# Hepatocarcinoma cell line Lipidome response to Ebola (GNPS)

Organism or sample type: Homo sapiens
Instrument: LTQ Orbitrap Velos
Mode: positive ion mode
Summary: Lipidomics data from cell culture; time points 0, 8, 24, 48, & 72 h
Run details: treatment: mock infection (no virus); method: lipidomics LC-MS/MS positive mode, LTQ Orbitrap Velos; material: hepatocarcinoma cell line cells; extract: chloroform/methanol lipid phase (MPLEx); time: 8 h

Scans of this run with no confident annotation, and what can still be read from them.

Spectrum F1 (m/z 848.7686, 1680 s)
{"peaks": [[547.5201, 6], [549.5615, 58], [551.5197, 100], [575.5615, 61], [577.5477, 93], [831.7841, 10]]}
Composition C53H102NO6+; not identified further. A better scan would help confirm this.

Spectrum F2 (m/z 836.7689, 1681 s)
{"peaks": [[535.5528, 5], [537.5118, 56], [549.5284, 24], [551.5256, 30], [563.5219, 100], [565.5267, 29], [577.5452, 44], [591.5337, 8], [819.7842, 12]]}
Composition C52H102NO6+; not identified further. A better scan would help confirm this.

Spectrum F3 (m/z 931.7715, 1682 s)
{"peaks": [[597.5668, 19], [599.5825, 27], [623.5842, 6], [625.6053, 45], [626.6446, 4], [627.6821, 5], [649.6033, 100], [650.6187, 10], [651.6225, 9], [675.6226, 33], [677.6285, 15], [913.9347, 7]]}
Best ion formula, uncertain: C59H104NaO6+. A better scan would help confirm this.

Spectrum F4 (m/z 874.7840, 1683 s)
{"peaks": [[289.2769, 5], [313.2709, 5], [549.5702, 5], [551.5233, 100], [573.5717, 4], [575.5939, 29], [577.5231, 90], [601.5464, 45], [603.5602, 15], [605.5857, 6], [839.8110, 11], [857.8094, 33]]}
Best ion formula, uncertain: C55H104NO6+.

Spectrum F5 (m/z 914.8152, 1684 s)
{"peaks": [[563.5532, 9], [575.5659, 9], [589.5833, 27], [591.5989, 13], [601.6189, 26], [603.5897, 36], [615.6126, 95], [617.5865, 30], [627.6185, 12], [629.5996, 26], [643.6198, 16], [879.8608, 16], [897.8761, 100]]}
Best ion formula, uncertain: C58H108NO6+.

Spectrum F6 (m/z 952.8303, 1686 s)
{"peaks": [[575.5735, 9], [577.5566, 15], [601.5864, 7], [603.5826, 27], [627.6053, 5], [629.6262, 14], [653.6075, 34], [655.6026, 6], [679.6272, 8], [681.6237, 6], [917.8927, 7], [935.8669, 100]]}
Best ion formula, uncertain: C61H110NO6+. A better scan would help confirm this. Much of the strong signal is not assigned to this ion.

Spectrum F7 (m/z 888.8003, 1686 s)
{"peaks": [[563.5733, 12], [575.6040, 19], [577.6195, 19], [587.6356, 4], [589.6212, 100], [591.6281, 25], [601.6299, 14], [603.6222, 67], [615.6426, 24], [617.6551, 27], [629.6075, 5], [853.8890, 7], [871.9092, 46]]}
Assigned ions: 629.6075 C39H81O5+, 615.6426 C43H83O+, 601.6299 C42H81O+. Best ion formula, uncertain: C56H106NO6+.

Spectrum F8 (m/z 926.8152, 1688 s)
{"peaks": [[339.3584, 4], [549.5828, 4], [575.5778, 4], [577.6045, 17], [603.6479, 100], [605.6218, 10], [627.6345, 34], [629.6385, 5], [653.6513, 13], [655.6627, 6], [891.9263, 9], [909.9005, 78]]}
Best ion formula, uncertain: C59H108NO6+. A better scan would help confirm this.

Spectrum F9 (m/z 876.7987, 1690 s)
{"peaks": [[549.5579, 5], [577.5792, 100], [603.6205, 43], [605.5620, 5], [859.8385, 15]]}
Best ion formula, uncertain: C55H106NO6+. A better scan would help confirm this.

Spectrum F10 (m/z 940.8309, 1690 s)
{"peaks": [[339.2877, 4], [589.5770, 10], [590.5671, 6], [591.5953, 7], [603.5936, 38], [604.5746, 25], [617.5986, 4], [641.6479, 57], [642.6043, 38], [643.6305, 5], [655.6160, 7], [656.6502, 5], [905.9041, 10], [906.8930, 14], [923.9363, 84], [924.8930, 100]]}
Fragment formulas: 642.6043 C39H80NO5+, 590.5671 C42H72N+. Best ion formula, uncertain: C60H110NO6+. Much of the strong signal is not assigned to this ion.

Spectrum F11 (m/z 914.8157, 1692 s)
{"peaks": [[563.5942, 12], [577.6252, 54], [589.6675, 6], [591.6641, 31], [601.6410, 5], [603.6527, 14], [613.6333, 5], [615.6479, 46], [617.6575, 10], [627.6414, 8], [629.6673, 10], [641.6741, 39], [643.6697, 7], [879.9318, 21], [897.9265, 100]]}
Composition C58H108NO6+; not identified further. A better scan would help confirm this.

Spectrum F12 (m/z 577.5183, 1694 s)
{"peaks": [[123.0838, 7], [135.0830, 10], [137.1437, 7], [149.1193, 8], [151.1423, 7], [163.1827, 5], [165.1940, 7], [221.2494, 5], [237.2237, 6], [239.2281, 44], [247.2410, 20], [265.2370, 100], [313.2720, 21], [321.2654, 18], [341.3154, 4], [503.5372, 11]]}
Best ion formula, uncertain: C37H69O4+.

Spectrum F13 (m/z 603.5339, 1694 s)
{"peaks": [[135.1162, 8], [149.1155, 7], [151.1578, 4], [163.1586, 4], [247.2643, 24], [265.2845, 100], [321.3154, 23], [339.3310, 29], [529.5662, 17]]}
Peaks explained: 321.3154 C22H41O+, 135.1162 C10H15+. Best ion formula, uncertain: C39H71O4+.

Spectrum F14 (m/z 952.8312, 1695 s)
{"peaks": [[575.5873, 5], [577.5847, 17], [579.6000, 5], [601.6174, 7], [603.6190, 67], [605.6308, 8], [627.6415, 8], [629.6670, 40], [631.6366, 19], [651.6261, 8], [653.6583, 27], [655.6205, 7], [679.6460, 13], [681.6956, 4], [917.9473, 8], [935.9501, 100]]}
Best ion formula, uncertain: C61H110NO6+.

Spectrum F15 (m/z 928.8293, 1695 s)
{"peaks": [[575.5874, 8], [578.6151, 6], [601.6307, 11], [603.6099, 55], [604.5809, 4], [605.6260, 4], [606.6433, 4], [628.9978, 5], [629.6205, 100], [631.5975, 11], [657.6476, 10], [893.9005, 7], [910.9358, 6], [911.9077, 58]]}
Main product ions: 605.6260 C41H81O2+, 603.6099 C41H79O2+, 601.6307 C42H81O+. Composition C59H110NO6+; not identified further.

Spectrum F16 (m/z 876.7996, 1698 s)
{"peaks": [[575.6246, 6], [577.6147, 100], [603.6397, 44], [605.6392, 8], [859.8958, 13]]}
Composition C55H106NO6+; not identified further. Class: Glycerolipids. A better scan would help confirm this.

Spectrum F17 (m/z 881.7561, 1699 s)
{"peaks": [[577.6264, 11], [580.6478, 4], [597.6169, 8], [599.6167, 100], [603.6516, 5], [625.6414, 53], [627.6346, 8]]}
Composition C55H102NaO6+; not identified further. A better scan would help confirm this.

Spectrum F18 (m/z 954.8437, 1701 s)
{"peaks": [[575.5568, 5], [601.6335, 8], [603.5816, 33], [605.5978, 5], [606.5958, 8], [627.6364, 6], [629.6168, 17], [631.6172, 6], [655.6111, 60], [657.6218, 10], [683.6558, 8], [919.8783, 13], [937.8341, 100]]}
Best ion formula, uncertain: C61H112NO6+. A better scan would help confirm this. Much of the strong signal is not assigned to this ion.

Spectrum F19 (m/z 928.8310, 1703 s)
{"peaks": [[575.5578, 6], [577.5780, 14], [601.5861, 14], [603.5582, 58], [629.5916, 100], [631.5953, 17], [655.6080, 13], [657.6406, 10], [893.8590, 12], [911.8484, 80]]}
Fragment formulas: 657.6406 C41H85O5+, 603.5582 C36H75O6+. Best ion formula, uncertain: C59H110NO6+.

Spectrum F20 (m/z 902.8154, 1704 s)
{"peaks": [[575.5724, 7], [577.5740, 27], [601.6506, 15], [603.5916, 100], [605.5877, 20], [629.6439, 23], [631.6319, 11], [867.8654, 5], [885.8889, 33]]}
Best ion formula, uncertain: C57H108NO6+.

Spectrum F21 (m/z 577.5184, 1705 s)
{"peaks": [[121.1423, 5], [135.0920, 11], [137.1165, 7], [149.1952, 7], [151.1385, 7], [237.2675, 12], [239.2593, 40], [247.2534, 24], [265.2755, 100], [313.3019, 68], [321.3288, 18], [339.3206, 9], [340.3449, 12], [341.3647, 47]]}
Composition C37H69O4+; not identified further. A better scan would help confirm this.

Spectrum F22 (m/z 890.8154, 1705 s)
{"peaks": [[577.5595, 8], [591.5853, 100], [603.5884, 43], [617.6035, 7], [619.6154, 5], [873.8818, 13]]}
Composition C56H108NO6+; not identified further. A better scan would help confirm this.
